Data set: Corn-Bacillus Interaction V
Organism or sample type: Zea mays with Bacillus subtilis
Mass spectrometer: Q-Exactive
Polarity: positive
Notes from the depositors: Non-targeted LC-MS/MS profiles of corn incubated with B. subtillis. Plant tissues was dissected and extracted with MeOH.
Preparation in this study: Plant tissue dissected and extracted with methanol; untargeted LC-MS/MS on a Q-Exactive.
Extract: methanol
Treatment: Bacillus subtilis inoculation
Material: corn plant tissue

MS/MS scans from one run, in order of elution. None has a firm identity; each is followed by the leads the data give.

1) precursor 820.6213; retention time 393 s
820.6202 999 <C48H87NO7P+ precursor>
117.0911 80 <C6H13O2+>
87.0450 69 <C4H7O2+>
89.0599 68
102.0686 57
389.2133 54
133.0877 50
146.0958 46 <C10H12N+>
80.0554 45
124.0818 45
283.1207 33 <C17H17NO3+•>
262.2557 20
175.1345 19
315.2092 18 <C17H32O3P+>
87.0401 17
81.0706 17 <C6H9+>
190.1212 16
233.1770 16 <C15H23NO+•>
482.3168 16 <C27H47O5P+•>
95.0863 15 <C7H11+>
168.1086 15
265.1097 14 <C17H15NO2+•>
115.0759 13 <C6H11O2+>
564.4040 12 <C29H59NO7P+>
101.0717 12
540.4835 11
679.4745 11
404.3581 11
Annotation: Ion formula probably C48H87NO7P+. This scan alone may not settle the call.

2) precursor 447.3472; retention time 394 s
177.0548 999 <C10H9O3+>
145.0286 207 <C9H5O2+>
195.0652 157 <C10H11O4+>
178.0581 117
Annotation: [M+H]+ of C28H46O4; a weak lead is octadecyl (E)-3-(4-hydroxy-3-methoxyphenyl)prop-2-enoate, CCCCCCCCCCCCCCCCCCOC(=O)C=Cc1ccc(O)c(OC)c1 or something close to it. Likely class: Cinnamic acids and derivatives.
Ranked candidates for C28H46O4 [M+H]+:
octadecyl (E)-3-(4-hydroxy-3-methoxyphenyl)prop-2-enoate, CCCCCCCCCCCCCCCCCCOC(=O)C=Cc1ccc(O)c(OC)c1 (0.56)
COc1cc(C=CC(=O)OCCCCCCCCCCCCCCCC(C)C)ccc1O (0.11)
not listed (0.33)

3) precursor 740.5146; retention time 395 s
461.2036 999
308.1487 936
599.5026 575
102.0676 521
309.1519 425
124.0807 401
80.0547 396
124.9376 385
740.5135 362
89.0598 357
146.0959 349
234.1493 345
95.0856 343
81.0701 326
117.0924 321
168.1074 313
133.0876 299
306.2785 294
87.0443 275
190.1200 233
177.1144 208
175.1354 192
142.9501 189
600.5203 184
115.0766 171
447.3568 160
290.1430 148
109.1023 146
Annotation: Low-mass fragments fit 146.0959 C10H12N+, 95.0856 C7H11+, 89.0598 C4H9O2+, 87.0443 C4H7O2+, 81.0701 C6H9+. Commonly read as 89.0598 (polyethylene glycol unit), though other structures fit.

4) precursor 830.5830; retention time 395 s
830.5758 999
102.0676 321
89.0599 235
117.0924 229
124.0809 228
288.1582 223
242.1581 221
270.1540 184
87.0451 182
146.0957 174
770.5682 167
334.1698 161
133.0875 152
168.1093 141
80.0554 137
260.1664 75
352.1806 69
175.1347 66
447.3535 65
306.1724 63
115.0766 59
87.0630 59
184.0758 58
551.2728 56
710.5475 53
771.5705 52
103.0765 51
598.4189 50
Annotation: Low-mass fragments fit 89.0599 C4H9O2+. Commonly read as 89.0599 (polyethylene glycol unit), though other structures fit.

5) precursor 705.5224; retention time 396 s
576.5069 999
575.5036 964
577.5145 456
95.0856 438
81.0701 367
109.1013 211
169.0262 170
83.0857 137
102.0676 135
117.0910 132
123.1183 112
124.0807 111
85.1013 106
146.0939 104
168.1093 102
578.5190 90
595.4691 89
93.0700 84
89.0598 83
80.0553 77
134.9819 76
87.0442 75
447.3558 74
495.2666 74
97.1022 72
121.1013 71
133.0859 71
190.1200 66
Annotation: The ion is C38H75NO8P+. Likely class: Glycerophospholipids. What was isolated is the M+1 isotope of that ion.

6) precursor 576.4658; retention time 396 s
105.0006 999 <C3H5O2S+>
85.1013 148 <C6H13+>
345.2097 119
97.1012 104 <C7H13+>
111.1169 100 <C8H15+>
123.0111 89 <C3H7O3S+>
531.4079 85 <C30H59O5S+ (C2H7N lost)>
273.1880 59 <C15H29O2S+>
83.0857 53 <C6H11+>
291.1983 50
77.0058 43 <C2H5OS+>
447.3470 42
532.4119 38
106.0045 32
Annotation: Ion C32H66NO5S+, likely [M+NH4]+ of C32H62O5S; structure open. Likely class: Carboxylic acids and derivatives.
Ranked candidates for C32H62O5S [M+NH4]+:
CCCCCCCCCCCCCCOC(=O)CCS(=O)CCC(=O)OCCCCCCCCCCCC (in silico) (0.19)
not listed (0.81)

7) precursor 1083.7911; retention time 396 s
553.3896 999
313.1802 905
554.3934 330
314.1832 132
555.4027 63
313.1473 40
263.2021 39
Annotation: The ion is C60H116NaO10S2+. Another ion of the same compound would help confirm this. Much of the strong signal is not assigned to this ion.

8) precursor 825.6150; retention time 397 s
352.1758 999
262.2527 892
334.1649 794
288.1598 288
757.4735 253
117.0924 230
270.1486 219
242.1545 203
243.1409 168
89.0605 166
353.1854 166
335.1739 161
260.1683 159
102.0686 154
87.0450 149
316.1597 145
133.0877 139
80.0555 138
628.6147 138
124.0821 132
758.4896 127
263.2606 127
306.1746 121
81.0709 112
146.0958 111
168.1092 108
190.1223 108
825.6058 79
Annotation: Low-mass fragments fit 89.0605 C4H9O2+. Commonly read as 89.0605 (polyethylene glycol unit), though other structures fit.

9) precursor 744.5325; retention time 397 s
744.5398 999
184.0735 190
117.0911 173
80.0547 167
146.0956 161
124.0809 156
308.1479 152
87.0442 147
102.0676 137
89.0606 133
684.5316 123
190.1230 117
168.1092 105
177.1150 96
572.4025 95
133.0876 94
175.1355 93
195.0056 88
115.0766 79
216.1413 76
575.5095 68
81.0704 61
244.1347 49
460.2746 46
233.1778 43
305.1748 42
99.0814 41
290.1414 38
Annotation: Low-mass fragments fit 117.0911 C6H13O2+, 87.0442 C4H7O2+, 81.0704 C6H9+.

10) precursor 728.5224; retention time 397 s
599.5037 999 <C39H67O4+>
81.0701 559 <C6H9+>
95.0856 515 <C7H11+>
600.5071 497
601.5178 400 <C39H69O4+>
109.1013 226 <C8H13+>
169.0261 156 <C4H10O5P+>
93.0700 156 <C7H9+>
121.1013 138 <C9H13+>
107.0857 128 <C8H11+>
123.1169 127 <C9H15+>
79.0545 116 <C6H7+>
83.0857 114 <C6H11+>
263.2365 109 <C18H31O+>
133.1012 100 <C10H13+>
135.1169 91 <C10H15+>
575.5040 85 <C37H67O4+>
97.1013 76 <C7H13+>
147.1169 75 <C11H15+>
119.0856 73 <C9H11+>
91.0544 70 <C7H7+>
105.0701 68 <C8H9+>
149.1327 62 <C11H17+>
112.9999 60 <CH6O4P+>
124.0806 57
447.3463 54 <C28H47O4+>
137.1327 53 <C10H17+>
163.1482 52 <C12H19+>
Annotation: [M+NH4]+ of C40H71O8P; probably CCCCCC=CCC=CCCCCCCCC(=O)OCC(COP(=O)(O)OC)OC(=O)CCCCCCCC=CCC=CCCCCC or a near isomer.
Ranked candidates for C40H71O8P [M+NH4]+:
CCCCCC=CCC=CCCCCCCCC(=O)OCC(COP(=O)(O)OC)OC(=O)CCCCCCCC=CCC=CCCCCC (0.72)
CCC=CCC=CCC=CCCCCCCCCCC(=O)OC(COC(=O)CCCCCCCC=CCCCCCC)COP(=O)(O)OC (0.03)
not listed (0.25)

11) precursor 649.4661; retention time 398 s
649.4648 999 <C36H66NaO8+ precursor>
213.0759 309 <C10H13O5+>
537.3396 97 <C28H50NaO8+>
102.0676 83
124.0823 81
589.4436 71 <C34H62NaO6+ (C2H4O2 lost)>
286.1443 64
521.3863 62 <C31H53O6+>
167.0729 62
195.0652 60 <C10H11O4+>
477.3189 58 <C26H46NaO6+>
538.3470 54
190.1213 53
80.0546 53
365.1936 50 <C18H30NaO6+>
89.0598 47
168.1094 41
146.0956 41
117.0924 40
81.0709 39 <C6H9+>
95.0865 38 <C7H11+>
149.0614 38
133.0876 38
590.4592 37
139.0770 36
87.0451 34 <C4H7O2+>
185.0834 32
177.1147 31
Annotation: Ion C36H66NaO8+, likely [M+Na]+ of C36H66O8; structure open. Likely class: Carboxylic acids and derivatives. This scan alone may not settle the call.

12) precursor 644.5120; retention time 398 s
213.0758 999 <C10H13O5+>
214.0791 130
167.0703 112 <C9H11O3+>
139.0754 109 <C8H11O2+>
195.0651 107 <C10H11O4+>
185.0809 91 <C9H13O4+>
231.0863 60 <C10H15O6+>
149.0600 53 <C9H9O2+>
123.0803 44 <C8H11O+>
121.0649 37
177.0547 36
169.0863 31
Annotation: Ion C36H70NO8+, likely [M+NH4]+ of C36H66O8; structure open.

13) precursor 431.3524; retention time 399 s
119.0856 999 <C9H11+>
167.0704 997 <C9H11O3+>
431.3501 412 <C28H47O3+ precursor>
135.0805 367 <C9H11O+>
151.0775 262
165.0934 204
90.9776 182
158.9663 177
207.1052 162
107.0868 152
120.0897 105
193.0888 90
226.9548 86
169.0278 86
168.0759 84
189.0928 84
165.0559 66
85.1020 59 <C6H13+>
83.0863 57 <C6H11+>
191.1075 52 <C12H15O2+>
179.0723 51
109.1027 48
177.0938 48
95.0866 42 <C7H11+>
217.1251 40
176.1170 40
94.9487 40
139.0769 39
Annotation: Ion formula probably C28H47O3+. This scan alone may not settle the call.
Ranked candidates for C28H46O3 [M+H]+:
CC(=CCC1=C(O)C(C)=C(C)C(=O)C1=O)CCCC(C)CCCC(C)CCCC(C)C (0.10)
CC1=C(C)C2=C(CCC(C)(CCCC(C)CCCC(C)CCCC(C)C)O2)C(=O)C1=O (0.09)
not listed (0.81)

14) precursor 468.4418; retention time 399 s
468.4411 999 <C29H58NO3+ precursor>
368.3524 656 <C23H46NO2+>
311.2938 454 <C20H39O2+>
369.3557 188
102.0914 169 <C5H12NO+>
429.3314 130
312.2969 116
328.3208 81 <C20H42NO2+>
85.0649 40 <C5H9O+>
123.1170 37 <C9H15+>
81.0700 29 <C6H9+>
84.0817 26
329.3300 26
370.3658 21
Annotation: [M+H]+ of C29H57NO3; a weak lead is CCCCCCCCCCCCCCCCCC(=O)OCCN1C(C)(C)CC(O)CC1(C)C or something close to it. Likely class: Fatty Acyls.
Ranked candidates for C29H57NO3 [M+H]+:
CCCCCCCCCCCCCCCCCC(=O)OCCN1C(C)(C)CC(O)CC1(C)C (0.61)
not listed (0.39)

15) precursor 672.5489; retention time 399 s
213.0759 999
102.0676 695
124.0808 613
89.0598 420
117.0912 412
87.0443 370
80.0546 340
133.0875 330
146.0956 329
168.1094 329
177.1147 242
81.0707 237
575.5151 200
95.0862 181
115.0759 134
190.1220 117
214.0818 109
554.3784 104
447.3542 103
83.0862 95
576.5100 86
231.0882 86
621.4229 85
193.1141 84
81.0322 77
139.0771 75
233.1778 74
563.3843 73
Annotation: Low-mass fragments fit 117.0912 C6H13O2+, 115.0759 C6H11O2+, 95.0862 C7H11+, 89.0598 C4H9O2+, 87.0443 C4H7O2+, 83.0862 C6H11+. Commonly read as 89.0598 (polyethylene glycol unit), though other structures fit.

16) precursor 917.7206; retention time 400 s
917.7241 999 <C57H98NaO7+ precursor>
637.4810 348
81.0702 265 <C6H9+>
319.2255 255 <C18H32NaO3+>
95.0865 155 <C7H11+>
317.2137 139
93.0709 128 <C7H9+>
638.4982 124
117.0921 121
109.1023 119
121.1021 57 <C9H13+>
89.0603 55
80.0551 51
261.2238 48
135.1182 48
124.0816 47
447.3530 47
83.0864 46 <C6H11+>
146.9834 46
575.5112 43
79.0549 42 <C6H7+>
321.1731 42
848.6734 41
105.0710 40 <C8H9+>
87.0448 36 <C4H7O2+>
320.2320 34
85.0657 33 <C5H9O+>
177.1138 33
Annotation: Ion formula probably C57H98NaO7+. This scan alone may not settle the call.

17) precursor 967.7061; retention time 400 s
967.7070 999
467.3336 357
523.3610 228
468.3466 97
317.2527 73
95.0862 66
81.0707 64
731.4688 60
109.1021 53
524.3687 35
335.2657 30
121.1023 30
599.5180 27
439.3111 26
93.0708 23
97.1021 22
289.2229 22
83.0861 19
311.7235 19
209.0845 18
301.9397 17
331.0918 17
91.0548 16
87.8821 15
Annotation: Low-mass fragments fit 95.0862 C7H11+, 83.0861 C6H11+.

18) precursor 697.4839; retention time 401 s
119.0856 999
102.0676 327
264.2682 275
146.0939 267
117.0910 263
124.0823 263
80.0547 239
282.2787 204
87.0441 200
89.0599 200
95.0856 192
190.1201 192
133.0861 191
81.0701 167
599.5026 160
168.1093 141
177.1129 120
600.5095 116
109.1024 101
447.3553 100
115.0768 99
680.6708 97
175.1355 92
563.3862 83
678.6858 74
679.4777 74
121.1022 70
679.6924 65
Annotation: Low-mass fragments fit 133.0861 C6H13O3+, 119.0856 C9H11+, 117.0910 C6H13O2+, 95.0856 C7H11+, 89.0599 C4H9O2+, 87.0441 C4H7O2+, 81.0701 C6H9+. Commonly read as 133.0861 (polyethylene glycol unit), 89.0599 (polyethylene glycol unit), though other structures fit.

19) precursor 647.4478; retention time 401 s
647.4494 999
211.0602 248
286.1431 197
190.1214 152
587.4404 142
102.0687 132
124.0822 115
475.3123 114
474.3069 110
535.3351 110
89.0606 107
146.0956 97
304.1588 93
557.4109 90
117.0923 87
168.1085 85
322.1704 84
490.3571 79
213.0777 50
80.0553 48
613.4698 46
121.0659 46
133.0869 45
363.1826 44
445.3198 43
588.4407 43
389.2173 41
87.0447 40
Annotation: The ion is C36H64NaO8+. This scan alone may not settle the call.
